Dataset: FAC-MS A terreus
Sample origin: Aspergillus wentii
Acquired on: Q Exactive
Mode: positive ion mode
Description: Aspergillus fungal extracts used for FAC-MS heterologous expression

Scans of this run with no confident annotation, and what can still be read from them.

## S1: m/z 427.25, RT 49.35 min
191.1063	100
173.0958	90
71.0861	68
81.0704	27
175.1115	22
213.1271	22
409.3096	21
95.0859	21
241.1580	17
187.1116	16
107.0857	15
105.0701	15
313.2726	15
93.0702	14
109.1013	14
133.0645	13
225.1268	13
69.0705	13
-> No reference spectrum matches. No formula scored well. Low-mass fragments fit 109.1013 C8H13+, 107.0857 C8H11+, 105.0701 C8H9+, 95.0859 C7H11+, 93.0702 C7H9+.

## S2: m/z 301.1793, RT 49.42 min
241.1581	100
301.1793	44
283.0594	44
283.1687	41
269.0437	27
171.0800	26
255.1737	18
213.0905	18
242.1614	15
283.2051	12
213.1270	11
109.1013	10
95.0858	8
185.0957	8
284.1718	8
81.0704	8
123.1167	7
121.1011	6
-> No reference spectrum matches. No formula scored well. Low-mass fragments fit 171.0800 C12H11O+, 123.1167 C9H15+, 109.1013 C8H13+, 95.0858 C7H11+.

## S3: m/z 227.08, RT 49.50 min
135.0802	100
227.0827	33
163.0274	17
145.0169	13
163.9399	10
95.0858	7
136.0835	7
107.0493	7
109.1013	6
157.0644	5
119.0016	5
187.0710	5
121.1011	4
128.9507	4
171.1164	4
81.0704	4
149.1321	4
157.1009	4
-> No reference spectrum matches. No formula scored well. Low-mass fragments fit 135.0802 C9H11O+, 107.0493 C7H7O+, 95.0858 C7H11+.

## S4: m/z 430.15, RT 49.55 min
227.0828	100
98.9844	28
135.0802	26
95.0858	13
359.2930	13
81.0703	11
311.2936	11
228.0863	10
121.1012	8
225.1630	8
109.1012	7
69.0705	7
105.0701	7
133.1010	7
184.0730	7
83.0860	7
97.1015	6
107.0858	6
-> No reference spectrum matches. No formula scored well. Low-mass fragments fit 135.0802 C9H11O+, 133.1010 C10H13+, 109.1012 C8H13+, 107.0858 C8H11+, 105.0701 C8H9+, 97.1015 C7H13+, 95.0858 C7H11+.

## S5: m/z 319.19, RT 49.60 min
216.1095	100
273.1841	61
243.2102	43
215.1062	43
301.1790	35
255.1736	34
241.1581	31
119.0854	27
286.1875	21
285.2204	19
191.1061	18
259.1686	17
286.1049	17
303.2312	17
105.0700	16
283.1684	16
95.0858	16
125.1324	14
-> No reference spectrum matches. No formula scored well. Low-mass fragments fit 125.1324 C9H17+, 119.0854 C9H11+, 105.0700 C8H9+, 95.0858 C7H11+.

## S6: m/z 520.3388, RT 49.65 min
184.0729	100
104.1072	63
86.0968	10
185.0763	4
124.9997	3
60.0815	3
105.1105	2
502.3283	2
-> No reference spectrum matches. No formula scored well. Low-mass fragments fit 104.1072 C5H14NO+, 86.0968 C5H12N+.

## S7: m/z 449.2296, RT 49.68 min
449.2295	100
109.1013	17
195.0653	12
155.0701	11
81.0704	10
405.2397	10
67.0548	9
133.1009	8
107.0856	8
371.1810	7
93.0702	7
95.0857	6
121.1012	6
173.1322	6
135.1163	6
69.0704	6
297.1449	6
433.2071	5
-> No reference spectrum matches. No formula scored well. Low-mass fragments fit 173.1322 C13H17+, 155.0701 C8H11O3+, 135.1163 C10H15+, 133.1009 C10H13+, 109.1013 C8H13+, 107.0856 C8H11+, 95.0857 C7H11+, 93.0702 C7H9+.

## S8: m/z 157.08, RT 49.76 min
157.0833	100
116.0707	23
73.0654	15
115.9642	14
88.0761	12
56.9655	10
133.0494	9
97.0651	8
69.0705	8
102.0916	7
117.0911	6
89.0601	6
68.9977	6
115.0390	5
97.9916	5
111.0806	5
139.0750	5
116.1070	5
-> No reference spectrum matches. No formula scored well.

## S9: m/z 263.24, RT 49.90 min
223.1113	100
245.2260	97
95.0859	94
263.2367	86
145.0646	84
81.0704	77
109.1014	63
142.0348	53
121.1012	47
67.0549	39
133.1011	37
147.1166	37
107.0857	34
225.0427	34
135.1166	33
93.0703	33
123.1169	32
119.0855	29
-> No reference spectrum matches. No formula scored well.

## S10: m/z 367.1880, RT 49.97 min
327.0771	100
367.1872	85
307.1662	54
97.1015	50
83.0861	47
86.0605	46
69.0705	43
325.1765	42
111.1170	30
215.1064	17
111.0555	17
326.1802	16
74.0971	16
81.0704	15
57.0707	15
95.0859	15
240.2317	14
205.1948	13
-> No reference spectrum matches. No formula scored well. Low-mass fragments fit 111.1170 C8H15+, 111.0555 C5H7N2O+, 97.1015 C7H13+, 95.0859 C7H11+.

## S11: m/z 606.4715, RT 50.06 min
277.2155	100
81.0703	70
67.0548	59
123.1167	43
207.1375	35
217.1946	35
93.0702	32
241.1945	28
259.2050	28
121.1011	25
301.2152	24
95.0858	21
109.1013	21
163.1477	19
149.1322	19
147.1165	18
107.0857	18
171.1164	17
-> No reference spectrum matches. No formula scored well. Low-mass fragments fit 171.1164 C13H15+, 163.1477 C12H19+, 149.1322 C11H17+, 147.1165 C11H15+, 123.1167 C9H15+, 109.1013 C8H13+, 107.0857 C8H11+, 95.0858 C7H11+, 93.0702 C7H9+.

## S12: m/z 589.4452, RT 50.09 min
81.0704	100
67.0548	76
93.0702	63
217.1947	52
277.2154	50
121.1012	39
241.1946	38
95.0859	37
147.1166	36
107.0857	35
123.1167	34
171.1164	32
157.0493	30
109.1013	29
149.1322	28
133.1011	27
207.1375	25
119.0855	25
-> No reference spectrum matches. No formula scored well. Low-mass fragments fit 171.1164 C13H15+, 157.0493 C7H9O4+, 149.1322 C11H17+, 147.1166 C11H15+, 133.1011 C10H13+, 123.1167 C9H15+, 119.0855 C9H11+, 109.1013 C8H13+, 107.0857 C8H11+, 95.0859 C7H11+, 93.0702 C7H9+.

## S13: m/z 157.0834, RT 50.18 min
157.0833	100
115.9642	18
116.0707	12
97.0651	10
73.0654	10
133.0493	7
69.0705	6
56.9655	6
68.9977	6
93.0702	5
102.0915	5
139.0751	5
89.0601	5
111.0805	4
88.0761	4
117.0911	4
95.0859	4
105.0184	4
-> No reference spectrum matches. No formula scored well. Low-mass fragments fit 117.0911 C6H13O2+, 116.0707 C5H10NO2+, 88.0761 C4H10NO+.

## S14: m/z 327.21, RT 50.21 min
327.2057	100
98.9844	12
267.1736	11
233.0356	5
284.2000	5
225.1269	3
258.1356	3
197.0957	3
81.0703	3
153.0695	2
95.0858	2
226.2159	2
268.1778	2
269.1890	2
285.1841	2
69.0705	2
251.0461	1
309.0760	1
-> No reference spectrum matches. No formula scored well. Low-mass fragments fit 95.0858 C7H11+.

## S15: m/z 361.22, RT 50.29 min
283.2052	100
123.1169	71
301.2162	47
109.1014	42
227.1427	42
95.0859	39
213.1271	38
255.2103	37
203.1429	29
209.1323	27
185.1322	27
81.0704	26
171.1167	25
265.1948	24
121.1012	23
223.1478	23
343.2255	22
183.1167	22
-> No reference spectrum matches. No formula scored well. Low-mass fragments fit 171.1167 C13H15+, 123.1169 C9H15+, 109.1014 C8H13+, 95.0859 C7H11+.

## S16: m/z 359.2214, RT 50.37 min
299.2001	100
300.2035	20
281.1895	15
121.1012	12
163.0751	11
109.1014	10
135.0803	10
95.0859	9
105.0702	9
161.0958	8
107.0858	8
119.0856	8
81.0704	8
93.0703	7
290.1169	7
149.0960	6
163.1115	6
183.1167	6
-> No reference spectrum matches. No formula scored well. Low-mass fragments fit 163.1115 C11H15O+, 149.0960 C10H13O+, 135.0803 C9H11O+, 119.0856 C9H11+, 109.1014 C8H13+, 107.0858 C8H11+, 105.0702 C8H9+, 95.0859 C7H11+.

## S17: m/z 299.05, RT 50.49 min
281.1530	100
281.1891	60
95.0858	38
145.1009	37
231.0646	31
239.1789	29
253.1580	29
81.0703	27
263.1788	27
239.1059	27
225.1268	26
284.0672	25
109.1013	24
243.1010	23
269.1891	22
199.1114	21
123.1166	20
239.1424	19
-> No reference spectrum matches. No formula scored well. Low-mass fragments fit 95.0858 C7H11+.

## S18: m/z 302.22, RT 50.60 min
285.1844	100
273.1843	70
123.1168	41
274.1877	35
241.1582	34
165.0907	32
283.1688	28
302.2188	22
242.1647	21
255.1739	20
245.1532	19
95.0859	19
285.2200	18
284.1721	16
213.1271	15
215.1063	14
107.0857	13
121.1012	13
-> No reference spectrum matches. No formula scored well. Low-mass fragments fit 123.1168 C9H15+, 107.0857 C8H11+, 95.0859 C7H11+.

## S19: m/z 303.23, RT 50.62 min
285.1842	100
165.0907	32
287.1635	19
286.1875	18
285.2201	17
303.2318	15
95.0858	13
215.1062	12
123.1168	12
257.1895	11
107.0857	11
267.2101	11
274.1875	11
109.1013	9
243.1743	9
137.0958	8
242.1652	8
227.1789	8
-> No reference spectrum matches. No formula scored well. Low-mass fragments fit 137.0958 C9H13O+, 123.1168 C9H15+, 109.1013 C8H13+, 107.0857 C8H11+, 95.0858 C7H11+.

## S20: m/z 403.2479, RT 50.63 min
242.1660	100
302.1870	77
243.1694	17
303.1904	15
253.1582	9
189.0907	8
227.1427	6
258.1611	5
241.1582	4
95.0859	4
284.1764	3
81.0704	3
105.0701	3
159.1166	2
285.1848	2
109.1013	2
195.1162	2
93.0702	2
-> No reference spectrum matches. No formula scored well.

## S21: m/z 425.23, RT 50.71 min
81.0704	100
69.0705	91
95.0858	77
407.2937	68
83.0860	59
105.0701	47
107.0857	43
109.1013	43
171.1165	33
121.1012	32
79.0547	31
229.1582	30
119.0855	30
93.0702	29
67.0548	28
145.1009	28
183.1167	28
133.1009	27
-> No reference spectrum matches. No formula scored well. Low-mass fragments fit 171.1165 C13H15+, 145.1009 C11H13+, 133.1009 C10H13+, 119.0855 C9H11+, 109.1013 C8H13+, 107.0857 C8H11+, 105.0701 C8H9+, 95.0858 C7H11+, 93.0702 C7H9+.

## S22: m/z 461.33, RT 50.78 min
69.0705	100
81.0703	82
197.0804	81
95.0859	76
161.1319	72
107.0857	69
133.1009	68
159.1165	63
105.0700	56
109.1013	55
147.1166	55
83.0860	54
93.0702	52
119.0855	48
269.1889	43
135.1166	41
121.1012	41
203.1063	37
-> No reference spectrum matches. No formula scored well. Low-mass fragments fit 161.1319 C12H17+, 159.1165 C12H15+, 147.1166 C11H15+, 135.1166 C10H15+, 133.1009 C10H13+, 119.0855 C9H11+, 109.1013 C8H13+, 107.0857 C8H11+, 105.0700 C8H9+, 95.0859 C7H11+, 93.0702 C7H9+.

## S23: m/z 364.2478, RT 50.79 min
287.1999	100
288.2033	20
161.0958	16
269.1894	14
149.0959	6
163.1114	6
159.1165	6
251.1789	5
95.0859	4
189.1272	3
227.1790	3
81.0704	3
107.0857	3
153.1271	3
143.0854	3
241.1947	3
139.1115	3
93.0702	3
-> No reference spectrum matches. No formula scored well. Low-mass fragments fit 163.1114 C11H15O+, 159.1165 C12H15+, 149.0959 C10H13O+.

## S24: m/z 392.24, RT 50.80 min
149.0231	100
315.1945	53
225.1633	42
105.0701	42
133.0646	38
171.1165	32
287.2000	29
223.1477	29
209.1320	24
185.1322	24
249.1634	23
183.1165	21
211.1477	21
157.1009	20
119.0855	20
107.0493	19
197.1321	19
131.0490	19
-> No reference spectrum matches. No formula scored well. Low-mass fragments fit 171.1165 C13H15+, 157.1009 C12H13+, 119.0855 C9H11+, 107.0493 C7H7O+, 105.0701 C8H9+.

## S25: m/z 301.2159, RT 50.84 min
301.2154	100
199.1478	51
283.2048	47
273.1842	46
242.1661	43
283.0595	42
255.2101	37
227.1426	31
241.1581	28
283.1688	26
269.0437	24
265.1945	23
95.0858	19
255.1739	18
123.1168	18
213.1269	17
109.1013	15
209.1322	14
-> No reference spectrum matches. No formula scored well. Low-mass fragments fit 123.1168 C9H15+, 109.1013 C8H13+, 95.0858 C7H11+.
